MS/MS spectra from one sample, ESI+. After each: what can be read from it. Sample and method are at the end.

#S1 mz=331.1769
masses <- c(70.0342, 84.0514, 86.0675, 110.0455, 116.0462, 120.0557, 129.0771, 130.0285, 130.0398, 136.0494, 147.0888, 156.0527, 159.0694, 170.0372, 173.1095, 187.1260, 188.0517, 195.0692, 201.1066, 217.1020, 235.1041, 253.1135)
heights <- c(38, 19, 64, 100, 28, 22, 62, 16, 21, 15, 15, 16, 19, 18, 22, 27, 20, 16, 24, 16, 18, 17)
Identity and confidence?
Small ions: 130.0398 C7H4N3+. No formula scored well. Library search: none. Retention time: 130 s.

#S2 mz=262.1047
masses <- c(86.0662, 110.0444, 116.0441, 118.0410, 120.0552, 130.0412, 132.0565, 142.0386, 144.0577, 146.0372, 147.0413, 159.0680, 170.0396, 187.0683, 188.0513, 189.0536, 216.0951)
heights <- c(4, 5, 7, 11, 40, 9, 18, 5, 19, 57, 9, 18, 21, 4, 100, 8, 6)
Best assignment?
Best ion formula, uncertain: C10H12N7O2+. A better scan would help confirm this. Retention time: 104 s.

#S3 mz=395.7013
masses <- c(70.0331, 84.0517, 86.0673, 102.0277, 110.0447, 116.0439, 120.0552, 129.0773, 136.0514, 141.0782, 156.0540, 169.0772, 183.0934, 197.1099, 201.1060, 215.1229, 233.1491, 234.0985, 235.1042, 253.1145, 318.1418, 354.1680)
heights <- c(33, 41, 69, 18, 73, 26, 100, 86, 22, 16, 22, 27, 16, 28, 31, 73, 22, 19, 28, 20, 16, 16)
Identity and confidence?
Small ions: 120.0552 C6H6N3+. No formula scored well. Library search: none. Retention time: 146 s.

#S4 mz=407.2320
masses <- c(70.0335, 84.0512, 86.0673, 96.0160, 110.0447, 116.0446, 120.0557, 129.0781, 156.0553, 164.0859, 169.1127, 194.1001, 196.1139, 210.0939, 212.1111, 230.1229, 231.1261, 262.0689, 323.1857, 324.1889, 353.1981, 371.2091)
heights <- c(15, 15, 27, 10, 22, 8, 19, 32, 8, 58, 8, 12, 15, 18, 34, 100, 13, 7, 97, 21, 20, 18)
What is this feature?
Losses from the precursor: 2 H2O to 371.2091, 3 H2O to 353.1981. Small ions: 156.0553 C9H6N3+. No formula scored well. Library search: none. Retention time: 149 s.

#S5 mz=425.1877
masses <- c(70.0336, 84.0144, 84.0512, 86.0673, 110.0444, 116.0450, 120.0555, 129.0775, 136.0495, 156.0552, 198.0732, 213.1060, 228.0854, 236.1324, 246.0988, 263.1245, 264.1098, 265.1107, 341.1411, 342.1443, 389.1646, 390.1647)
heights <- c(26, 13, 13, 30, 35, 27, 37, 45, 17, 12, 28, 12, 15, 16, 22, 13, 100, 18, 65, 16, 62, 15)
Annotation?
Losses from the precursor: 2 H2O to 389.1646. Small ions: 156.0552 C9H6N3+, 120.0555 C6H6N3+. No formula scored well. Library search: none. Retention time: 146 s.

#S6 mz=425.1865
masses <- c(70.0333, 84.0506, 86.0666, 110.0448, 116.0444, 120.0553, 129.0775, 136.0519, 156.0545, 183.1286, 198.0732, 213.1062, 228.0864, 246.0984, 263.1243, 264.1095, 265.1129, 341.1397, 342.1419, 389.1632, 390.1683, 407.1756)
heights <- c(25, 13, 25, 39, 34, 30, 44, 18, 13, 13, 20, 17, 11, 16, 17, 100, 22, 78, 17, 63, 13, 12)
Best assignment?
Losses from the precursor: H2O to 407.1756, 2 H2O to 389.1632. Small ions: 120.0553 C6H6N3+. No formula scored well. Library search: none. Retention time: 148 s.

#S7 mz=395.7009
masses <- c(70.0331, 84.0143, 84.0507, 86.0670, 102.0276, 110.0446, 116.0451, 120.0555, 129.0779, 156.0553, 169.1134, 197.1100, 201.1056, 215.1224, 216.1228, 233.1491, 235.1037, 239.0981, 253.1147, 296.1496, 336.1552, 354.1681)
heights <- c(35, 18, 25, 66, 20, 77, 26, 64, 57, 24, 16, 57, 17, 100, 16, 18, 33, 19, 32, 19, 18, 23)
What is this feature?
Small ions: 156.0553 C9H6N3+, 120.0555 C6H6N3+. No formula scored well. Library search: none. Retention time: 144 s.

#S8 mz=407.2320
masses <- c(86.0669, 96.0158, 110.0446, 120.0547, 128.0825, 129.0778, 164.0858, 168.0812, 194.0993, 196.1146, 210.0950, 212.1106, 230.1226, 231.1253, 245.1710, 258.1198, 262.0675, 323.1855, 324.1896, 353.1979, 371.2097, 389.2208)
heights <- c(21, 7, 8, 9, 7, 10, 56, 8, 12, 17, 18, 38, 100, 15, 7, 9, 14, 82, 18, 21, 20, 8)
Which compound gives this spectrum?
Losses from the precursor: 2 H2O to 371.2097, 3 H2O to 353.1979. No formula scored well. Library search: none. Retention time: 147 s.

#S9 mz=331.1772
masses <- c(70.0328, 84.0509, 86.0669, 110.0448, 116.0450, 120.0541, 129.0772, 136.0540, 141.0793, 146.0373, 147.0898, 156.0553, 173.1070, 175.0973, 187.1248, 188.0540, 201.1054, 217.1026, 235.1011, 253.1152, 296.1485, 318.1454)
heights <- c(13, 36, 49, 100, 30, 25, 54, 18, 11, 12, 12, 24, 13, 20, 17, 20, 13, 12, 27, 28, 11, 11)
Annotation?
Small ions: 173.1070 C11H13N2+, 156.0553 C9H6N3+. No formula scored well. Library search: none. Retention time: 132 s.

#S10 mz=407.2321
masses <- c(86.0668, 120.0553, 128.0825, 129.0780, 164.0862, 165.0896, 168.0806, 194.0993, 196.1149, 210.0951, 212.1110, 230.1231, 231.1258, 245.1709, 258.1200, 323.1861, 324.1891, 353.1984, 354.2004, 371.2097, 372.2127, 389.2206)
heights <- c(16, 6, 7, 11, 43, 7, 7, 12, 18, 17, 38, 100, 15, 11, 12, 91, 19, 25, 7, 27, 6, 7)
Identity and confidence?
Losses from the precursor: 2 H2O to 371.2097, 3 H2O to 353.1984. Small ions: 120.0553 C6H6N3+. No formula scored well. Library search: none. Retention time: 144 s.

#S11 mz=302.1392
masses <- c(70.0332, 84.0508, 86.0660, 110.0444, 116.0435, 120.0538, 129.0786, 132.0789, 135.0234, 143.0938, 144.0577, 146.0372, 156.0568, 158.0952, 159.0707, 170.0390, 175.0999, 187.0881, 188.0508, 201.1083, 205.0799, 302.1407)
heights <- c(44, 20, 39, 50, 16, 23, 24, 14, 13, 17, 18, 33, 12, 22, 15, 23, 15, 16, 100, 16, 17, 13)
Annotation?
No formula scored well. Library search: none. Retention time: 130 s.

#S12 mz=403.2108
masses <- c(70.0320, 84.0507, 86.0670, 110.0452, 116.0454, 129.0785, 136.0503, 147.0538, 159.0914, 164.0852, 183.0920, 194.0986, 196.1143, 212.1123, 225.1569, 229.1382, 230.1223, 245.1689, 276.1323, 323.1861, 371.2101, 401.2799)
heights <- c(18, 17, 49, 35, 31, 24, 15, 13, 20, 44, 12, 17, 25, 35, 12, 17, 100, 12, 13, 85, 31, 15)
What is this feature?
Small ions: 159.0914 C10H11N2+. Possible markers: 159.0914 (tryptophan immonium). No formula scored well. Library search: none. Retention time: 125 s.

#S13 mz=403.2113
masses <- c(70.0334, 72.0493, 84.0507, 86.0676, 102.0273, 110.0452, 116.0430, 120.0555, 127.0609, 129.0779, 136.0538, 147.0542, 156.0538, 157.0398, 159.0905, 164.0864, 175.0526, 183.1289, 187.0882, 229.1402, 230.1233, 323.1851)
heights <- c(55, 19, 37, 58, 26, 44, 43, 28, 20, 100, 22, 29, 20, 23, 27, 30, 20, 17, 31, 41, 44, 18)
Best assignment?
Small ions: 120.0555 C6H6N3+. No formula scored well. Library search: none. Retention time: 133 s.

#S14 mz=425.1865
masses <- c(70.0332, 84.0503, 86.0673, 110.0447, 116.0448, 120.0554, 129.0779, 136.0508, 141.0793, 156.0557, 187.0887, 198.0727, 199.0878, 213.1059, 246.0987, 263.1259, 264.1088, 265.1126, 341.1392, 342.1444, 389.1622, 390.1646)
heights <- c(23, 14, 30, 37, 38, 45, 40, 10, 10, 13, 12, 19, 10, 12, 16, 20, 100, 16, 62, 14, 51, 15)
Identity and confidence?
Small ions: 120.0554 C6H6N3+. No formula scored well. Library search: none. Retention time: 149 s.

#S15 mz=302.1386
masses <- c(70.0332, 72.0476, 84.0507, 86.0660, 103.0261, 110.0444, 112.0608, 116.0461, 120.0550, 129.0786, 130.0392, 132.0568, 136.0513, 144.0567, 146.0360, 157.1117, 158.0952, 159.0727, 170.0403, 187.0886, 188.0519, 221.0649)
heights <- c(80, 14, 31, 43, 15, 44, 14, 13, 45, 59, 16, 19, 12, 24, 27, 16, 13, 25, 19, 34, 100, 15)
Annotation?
Small ions: 130.0392 C7H4N3+, 120.0550 C6H6N3+. No formula scored well. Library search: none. Retention time: 134 s.

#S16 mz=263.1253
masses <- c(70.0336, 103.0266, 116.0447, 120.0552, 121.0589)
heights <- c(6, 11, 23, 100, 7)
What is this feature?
Small ions: 120.0552 C6H6N3+. Tentative formulas, best first: C11H15N6O2+ (62% of fragment height). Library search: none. Retention time: 136 s.

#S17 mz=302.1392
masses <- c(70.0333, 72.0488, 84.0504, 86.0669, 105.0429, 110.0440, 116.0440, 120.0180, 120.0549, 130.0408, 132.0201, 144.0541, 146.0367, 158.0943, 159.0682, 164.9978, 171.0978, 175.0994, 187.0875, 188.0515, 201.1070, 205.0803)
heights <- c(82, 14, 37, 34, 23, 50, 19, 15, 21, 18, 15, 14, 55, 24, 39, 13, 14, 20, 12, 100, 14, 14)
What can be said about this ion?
Small ions: 120.0549 C6H6N3+. No formula scored well. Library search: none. Retention time: 131 s.

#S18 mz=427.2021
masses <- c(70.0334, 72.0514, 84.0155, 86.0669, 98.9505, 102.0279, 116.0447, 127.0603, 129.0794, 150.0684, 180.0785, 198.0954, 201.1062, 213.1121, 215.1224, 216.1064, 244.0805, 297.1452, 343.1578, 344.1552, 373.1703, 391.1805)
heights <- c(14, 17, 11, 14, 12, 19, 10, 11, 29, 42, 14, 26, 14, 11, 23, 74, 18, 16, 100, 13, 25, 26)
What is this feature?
Losses from the precursor: 2 H2O to 391.1805, 3 H2O to 373.1703. No formula scored well. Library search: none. Retention time: 114 s.

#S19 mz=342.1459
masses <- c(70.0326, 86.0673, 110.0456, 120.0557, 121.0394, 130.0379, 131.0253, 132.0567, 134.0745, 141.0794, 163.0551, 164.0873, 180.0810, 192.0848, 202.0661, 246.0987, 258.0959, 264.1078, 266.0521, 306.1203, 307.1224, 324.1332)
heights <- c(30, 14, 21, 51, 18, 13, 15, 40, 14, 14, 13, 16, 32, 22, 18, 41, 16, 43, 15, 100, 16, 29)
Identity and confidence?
Reads as calcium adduct ion (CaC12H27N2O5Na+). Retention time: 105 s.

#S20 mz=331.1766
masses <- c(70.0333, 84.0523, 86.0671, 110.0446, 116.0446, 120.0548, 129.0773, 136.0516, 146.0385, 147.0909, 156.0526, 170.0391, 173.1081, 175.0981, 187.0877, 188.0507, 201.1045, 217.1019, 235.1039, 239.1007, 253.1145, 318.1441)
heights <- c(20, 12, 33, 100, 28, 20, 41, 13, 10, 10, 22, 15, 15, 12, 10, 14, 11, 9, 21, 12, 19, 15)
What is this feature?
Small ions: 147.0909 C9H11N2+, 120.0548 C6H6N3+. No formula scored well. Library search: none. Retention time: 136 s.

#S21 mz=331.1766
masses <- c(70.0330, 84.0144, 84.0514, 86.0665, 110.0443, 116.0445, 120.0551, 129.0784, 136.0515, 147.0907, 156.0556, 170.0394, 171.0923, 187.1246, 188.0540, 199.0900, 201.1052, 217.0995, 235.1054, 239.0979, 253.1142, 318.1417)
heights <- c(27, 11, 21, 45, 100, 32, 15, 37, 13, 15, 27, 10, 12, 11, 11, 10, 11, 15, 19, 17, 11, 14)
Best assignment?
Small ions: 120.0551 C6H6N3+. No formula scored well. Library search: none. Retention time: 133 s.

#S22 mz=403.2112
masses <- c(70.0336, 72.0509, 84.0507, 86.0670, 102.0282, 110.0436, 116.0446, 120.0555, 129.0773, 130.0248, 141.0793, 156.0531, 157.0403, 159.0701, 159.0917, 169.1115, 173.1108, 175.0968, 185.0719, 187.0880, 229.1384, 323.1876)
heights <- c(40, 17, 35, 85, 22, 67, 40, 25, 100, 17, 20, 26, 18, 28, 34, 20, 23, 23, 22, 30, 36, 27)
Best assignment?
Small ions: 159.0917 C10H11N2+, 120.0555 C6H6N3+. Possible markers: 159.0917 (tryptophan immonium). No formula scored well. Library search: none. Retention time: 135 s.

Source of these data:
Species: Cortinarius collinitus
Acquired on: impact HD
This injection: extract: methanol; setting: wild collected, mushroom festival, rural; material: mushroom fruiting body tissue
Data set: Mount Pisgah Mushrooms 2019 Samples
